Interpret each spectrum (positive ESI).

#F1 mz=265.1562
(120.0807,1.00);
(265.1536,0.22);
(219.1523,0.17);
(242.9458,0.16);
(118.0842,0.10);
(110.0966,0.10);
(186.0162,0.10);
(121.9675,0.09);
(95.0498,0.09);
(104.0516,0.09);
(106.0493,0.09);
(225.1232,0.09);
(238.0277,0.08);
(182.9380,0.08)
Likely Phenylalanylvaline, CC(C)C(NC(=O)C(N)Cc1ccccc1)C(=O)O or a close isomer (C14H20N2O3, [M+H]+). Likely class: Carboxylic acids and derivatives. A better scan would help confirm this. Observed at 128 s.
Assigned peaks: 265.1536 = precursor; 225.1232 = C11H17N2O3+; 120.0807 = C8H10N+; 110.0966 = C7H12N+; 106.0493 = C3H8NO3+; 95.0498 = C6H7O+
Ranked candidates for C14H20N2O3 [M+H]+: Phenylalanylvaline, CC(C)C(NC(=O)C(N)Cc1ccccc1)C(=O)O 0.70; something else 0.30

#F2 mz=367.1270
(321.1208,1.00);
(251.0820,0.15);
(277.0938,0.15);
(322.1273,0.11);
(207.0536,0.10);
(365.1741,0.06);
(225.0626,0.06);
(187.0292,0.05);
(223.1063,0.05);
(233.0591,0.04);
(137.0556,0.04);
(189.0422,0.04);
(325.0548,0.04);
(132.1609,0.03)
Likely formula C20H18N2O5 ([M+H]+, ion C20H19N2O5+). A better scan would help confirm this. Observed at 129 s.
Assigned peaks: 321.1208 = C19H17N2O3+; 277.0938 = C14H15NO5+•; 251.0820 = C15H11N2O2+; 233.0591 = C16H9O2+; 207.0536 = C13H7N2O+

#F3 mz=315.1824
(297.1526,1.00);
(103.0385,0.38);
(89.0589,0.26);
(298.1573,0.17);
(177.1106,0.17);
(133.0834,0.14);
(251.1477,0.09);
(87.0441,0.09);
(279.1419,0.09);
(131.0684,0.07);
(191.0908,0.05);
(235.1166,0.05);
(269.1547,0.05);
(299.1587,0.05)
Likely magnesium adduct ion: MgC15H31O3S+. Observed at 129 s.

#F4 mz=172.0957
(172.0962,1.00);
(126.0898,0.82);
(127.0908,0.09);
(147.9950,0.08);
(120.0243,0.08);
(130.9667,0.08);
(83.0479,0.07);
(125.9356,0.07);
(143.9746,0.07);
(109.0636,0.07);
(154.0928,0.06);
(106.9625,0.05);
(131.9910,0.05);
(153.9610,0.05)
The ion is C8H14NO3+. A better scan would help confirm this. Observed at 133 s.

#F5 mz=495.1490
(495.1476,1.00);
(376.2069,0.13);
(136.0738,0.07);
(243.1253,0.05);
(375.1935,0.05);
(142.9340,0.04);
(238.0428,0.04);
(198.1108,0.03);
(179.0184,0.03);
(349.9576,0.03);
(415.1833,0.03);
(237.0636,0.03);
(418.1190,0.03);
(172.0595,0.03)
Tentative composition C19H28KN4O9+. Another ion of the same compound would help confirm this. Observed at 137 s.
Assigned peaks: 495.1476 = precursor; 418.1190 = C14H25KN3O9+; 415.1833 = C17H27N4O8+; 243.1253 = C13H20KN2+; 238.0428 = C4H13KN3O6+; 237.0636 = C9H14KN2O3+; 172.0595 = C7H10NO4+; 136.0738 = C6H8N4+•

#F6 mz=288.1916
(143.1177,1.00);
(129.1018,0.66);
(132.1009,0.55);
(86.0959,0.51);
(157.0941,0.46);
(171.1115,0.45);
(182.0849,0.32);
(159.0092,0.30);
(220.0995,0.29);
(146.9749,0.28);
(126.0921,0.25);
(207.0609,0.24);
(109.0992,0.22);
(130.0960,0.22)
Likely formula C13H25N3O4 ([M+H]+, ion C13H26N3O4+). Observed at 138 s.

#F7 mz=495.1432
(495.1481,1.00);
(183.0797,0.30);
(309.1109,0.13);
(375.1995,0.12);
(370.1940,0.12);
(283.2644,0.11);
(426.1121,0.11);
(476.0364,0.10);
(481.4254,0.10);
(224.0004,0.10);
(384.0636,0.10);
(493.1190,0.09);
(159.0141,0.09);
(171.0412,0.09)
No formula scored well. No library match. Observed at 139 s.

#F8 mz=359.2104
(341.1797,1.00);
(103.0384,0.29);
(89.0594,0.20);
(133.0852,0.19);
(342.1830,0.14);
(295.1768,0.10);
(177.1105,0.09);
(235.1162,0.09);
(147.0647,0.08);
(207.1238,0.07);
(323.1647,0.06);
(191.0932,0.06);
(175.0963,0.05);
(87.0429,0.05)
Likely magnesium adduct ion: MgC17H35O4S+. Observed at 142 s.

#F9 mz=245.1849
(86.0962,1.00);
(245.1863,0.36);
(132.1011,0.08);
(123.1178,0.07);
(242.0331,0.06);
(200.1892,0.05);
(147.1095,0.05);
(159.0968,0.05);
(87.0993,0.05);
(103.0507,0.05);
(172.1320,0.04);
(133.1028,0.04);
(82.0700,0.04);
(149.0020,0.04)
Likely formula C12H24N2O3 ([M+H]+, ion C12H25N2O3+). Likely class: Carboxylic acids and derivatives. A better scan would help confirm this. Observed at 143 s.
Assigned peaks: 245.1863 = precursor; 172.1320 = C9H18NO2+; 132.1011 = C6H14NO2+; 103.0507 = C3H7N2O2+; 86.0962 = C5H12N+
Ranked candidates for C12H24N2O3 [M+H]+: Leucylleucine, CC(C)CC(N)C(=O)NC(CC(C)C)C(=O)O 0.24; H-Leu-Ile-OH, CCC(C)C(NC(=O)C(N)CC(C)C)C(=O)O 0.07; H-Ile-Leu-OH, CCC(C)C(N)C(=O)NC(CC(C)C)C(=O)O 0.05; something else 0.64

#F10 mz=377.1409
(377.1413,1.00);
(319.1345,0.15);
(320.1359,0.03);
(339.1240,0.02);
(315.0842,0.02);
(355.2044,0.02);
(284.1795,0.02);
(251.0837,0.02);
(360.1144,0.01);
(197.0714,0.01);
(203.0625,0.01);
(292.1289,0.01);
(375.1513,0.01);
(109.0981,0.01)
Tentative composition C14H26NaO10+. A better scan would help confirm this. Observed at 144 s.
Assigned peaks: 377.1413 = precursor; 339.1240 = C11H24NaO10+; 319.1345 = C12H24NaO8+

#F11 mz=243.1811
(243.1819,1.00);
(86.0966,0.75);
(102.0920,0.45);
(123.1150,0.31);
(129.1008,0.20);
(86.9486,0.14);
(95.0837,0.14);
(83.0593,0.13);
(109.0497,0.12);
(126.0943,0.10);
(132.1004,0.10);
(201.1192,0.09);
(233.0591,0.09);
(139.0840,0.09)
Small ions: 102.0920 C5H12NO+, 86.0966 C5H12N+. No formula scored well. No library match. Observed at 144 s.

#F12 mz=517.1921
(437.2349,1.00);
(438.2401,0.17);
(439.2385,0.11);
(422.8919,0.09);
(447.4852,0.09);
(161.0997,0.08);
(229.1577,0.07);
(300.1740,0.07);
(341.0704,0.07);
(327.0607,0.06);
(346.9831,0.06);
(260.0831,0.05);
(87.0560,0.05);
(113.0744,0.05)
Tentative composition C18H38NaO13S+. Another ion of the same compound would help confirm this. Observed at 145 s.
Assigned peaks: 437.2349 = C18H38NaO10+; 341.0704 = C9H18NaO12+; 229.1577 = C16H21O+; 161.0997 = C8H17OS+

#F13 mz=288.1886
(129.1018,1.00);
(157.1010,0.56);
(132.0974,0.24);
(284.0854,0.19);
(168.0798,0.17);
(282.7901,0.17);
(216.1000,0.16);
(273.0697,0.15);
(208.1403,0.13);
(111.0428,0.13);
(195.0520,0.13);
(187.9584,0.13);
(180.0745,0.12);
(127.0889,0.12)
No formula scored well. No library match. Observed at 145 s.

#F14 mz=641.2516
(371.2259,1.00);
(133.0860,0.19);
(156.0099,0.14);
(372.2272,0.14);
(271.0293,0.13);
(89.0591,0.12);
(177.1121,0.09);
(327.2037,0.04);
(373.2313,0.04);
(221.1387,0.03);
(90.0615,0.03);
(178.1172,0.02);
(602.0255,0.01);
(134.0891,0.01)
Small ions: 133.0860 C6H13O3+, 89.0591 C4H9O2+. No formula scored well. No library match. Observed at 150 s.

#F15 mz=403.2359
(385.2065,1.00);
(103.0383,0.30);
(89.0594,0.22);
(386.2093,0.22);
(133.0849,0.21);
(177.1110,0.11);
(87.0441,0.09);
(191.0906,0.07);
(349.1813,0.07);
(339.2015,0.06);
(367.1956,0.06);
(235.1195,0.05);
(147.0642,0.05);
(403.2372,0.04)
Likely magnesium adduct ion: MgC14H36N4O6Na+. Observed at 151 s.

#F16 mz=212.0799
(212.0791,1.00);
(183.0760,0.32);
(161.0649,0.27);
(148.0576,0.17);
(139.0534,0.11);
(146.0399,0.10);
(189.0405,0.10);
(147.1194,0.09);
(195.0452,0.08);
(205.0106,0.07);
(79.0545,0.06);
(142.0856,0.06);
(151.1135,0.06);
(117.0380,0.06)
Small ions: 79.0545 C6H7+. No formula scored well. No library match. Observed at 151 s.

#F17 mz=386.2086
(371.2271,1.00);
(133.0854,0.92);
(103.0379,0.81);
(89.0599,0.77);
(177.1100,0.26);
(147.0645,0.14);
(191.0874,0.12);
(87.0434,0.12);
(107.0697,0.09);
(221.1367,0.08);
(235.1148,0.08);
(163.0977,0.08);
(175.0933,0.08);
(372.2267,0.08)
Likely magnesium adduct ion: MgC13H34N2O9+. Observed at 152 s.

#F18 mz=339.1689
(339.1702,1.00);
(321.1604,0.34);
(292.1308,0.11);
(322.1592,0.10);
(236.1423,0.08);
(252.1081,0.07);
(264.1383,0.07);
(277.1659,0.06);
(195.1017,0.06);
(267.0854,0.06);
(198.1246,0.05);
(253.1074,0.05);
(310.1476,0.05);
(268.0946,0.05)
Tentative composition C20H23N2O3+. A better scan would help confirm this. Observed at 154 s.
Assigned peaks: 339.1702 = precursor; 321.1604 = C20H21N2O2+; 292.1308 = C19H18NO2+; 268.0946 = C16H14NO3+; 264.1383 = C18H18NO+; 236.1423 = C17H18N+; 195.1017 = C11H15O3+

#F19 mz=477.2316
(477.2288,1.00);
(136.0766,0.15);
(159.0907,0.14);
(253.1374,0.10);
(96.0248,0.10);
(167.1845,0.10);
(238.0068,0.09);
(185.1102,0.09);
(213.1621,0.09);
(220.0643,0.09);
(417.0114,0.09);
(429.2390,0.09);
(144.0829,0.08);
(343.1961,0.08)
Tentative composition C20H38NaO11+. Another ion of the same compound would help confirm this. Observed at 155 s.

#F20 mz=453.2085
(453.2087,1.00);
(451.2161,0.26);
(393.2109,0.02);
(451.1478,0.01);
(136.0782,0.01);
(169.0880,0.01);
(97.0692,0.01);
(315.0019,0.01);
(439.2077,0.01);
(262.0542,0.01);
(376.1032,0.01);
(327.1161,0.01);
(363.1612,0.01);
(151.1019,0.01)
The ion is C18H38KO10+. Another ion of the same compound would help confirm this. Observed at 157 s.

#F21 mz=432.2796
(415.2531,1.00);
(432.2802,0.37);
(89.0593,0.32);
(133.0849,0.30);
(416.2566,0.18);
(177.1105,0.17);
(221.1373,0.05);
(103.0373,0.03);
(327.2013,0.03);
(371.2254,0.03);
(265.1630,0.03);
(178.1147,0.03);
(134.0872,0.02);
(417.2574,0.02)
Likely Nonaethylene glycol, OCCOCCOCCOCCOCCOCCOCCOCCOCCO (C18H38O10, [M+NH4]+). Likely class: Organooxygen compounds. Observed at 158 s.
Assigned peaks: 432.2802 = precursor; 415.2531 = C18H39O10+; 221.1373 = C10H21O5+ (*CCOCCOCCOCCOCCO); 133.0849 = C6H13O3+ (*CCOCCOCCO); 89.0593 = C4H9O2+ (*CCOCCO)
Ranked candidates for C18H38O10 [M+NH4]+: Nonaethylene glycol, OCCOCCOCCOCCOCCOCCOCCOCCOCCO 0.87; something else 0.13

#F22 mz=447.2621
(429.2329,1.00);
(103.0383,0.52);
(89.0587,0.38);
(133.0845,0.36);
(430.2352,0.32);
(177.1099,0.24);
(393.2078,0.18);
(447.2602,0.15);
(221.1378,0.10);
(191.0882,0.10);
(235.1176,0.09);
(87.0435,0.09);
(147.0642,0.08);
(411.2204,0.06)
Small ions: 103.0383 C4H7O3+, 89.0587 C4H9O2+, 87.0435 C4H7O2+. No formula scored well. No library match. Observed at 159 s.

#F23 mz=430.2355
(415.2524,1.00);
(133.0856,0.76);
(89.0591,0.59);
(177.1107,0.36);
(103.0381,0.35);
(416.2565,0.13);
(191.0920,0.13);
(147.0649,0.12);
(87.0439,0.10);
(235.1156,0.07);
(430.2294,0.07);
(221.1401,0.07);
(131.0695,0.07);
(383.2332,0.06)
Small ions: 103.0381 C4H7O3+, 89.0591 C4H9O2+, 87.0439 C4H7O2+. No formula scored well. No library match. Observed at 159 s.

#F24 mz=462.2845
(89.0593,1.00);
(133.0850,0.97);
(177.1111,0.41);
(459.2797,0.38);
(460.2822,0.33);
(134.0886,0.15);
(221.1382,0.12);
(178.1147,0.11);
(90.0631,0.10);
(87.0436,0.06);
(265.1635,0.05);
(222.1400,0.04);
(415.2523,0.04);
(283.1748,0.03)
Small ions: 89.0593 C4H9O2+, 87.0436 C4H7O2+. Tentative formulas, best first: C26H40NO6+, score 0.24. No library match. Observed at 163 s.

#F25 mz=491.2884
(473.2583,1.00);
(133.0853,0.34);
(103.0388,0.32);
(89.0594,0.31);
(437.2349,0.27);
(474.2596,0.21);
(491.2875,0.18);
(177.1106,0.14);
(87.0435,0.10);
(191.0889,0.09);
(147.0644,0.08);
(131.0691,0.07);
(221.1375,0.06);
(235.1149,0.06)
Tentative composition C28H44O5P+. This spectrum alone may not be enough to confirm it. Observed at 165 s.

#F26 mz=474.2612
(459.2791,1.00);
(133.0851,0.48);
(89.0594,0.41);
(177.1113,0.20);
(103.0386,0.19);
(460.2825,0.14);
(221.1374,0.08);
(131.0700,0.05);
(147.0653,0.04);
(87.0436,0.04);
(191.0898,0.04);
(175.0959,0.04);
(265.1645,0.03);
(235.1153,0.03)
Small ions: 103.0386 C4H7O3+, 89.0594 C4H9O2+. No formula scored well. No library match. Observed at 165 s.

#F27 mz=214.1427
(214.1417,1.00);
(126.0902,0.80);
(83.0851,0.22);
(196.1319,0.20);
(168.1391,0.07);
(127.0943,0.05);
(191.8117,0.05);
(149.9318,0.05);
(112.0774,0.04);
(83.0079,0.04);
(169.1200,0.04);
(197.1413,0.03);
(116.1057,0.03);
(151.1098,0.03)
Likely formula C11H19NO3 ([M+H]+, ion C11H20NO3+). A better scan would help confirm this. Observed at 165 s.
Assigned peaks: 214.1417 = precursor; 196.1319 = C11H18NO2+; 126.0902 = C7H12NO+; 83.0851 = C6H11+

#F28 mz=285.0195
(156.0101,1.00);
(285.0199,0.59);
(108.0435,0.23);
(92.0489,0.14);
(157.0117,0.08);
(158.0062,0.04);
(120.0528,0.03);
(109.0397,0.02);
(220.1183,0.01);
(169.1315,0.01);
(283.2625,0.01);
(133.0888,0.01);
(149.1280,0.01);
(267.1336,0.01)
Likely Sulfachloropyridazine, Nc1ccc(S(=O)(=O)Nc2ccc(Cl)nn2)cc1 (C10H9ClN4O2S, [M+H]+). Likely class: Benzene and substituted derivatives. Observed at 166 s.
Assigned peaks: 285.0199 = precursor; 108.0435 = C6H6NO+; 92.0489 = C6H6N+ (*c1ccc(N)cc1)
Ranked candidates for C10H9ClN4O2S [M+H]+: Sulfachloropyridazine, Nc1ccc(S(=O)(=O)Nc2ccc(Cl)nn2)cc1 0.90; Sulfaclozine, Nc1ccc(S(=O)(=O)Nc2cncc(Cl)n2)cc1 0.04; something else 0.06

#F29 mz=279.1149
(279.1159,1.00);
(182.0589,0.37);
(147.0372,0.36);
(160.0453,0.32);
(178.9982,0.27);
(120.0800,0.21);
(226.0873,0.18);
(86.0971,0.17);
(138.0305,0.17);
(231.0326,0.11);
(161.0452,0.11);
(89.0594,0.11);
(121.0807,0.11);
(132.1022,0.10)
Small ions: 120.0800 C8H10N+, 89.0594 C4H9O2+, 86.0971 C5H12N+. No formula scored well. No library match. Observed at 168 s.

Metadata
Source: Homo sapiens
Mass spectrometer: maXis
Study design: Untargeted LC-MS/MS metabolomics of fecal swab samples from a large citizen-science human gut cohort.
Clinical group: healthy
Extract: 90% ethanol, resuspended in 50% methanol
Material: feces
Title: AmericanGut3K dataset
Tags: Fecal
MassIVE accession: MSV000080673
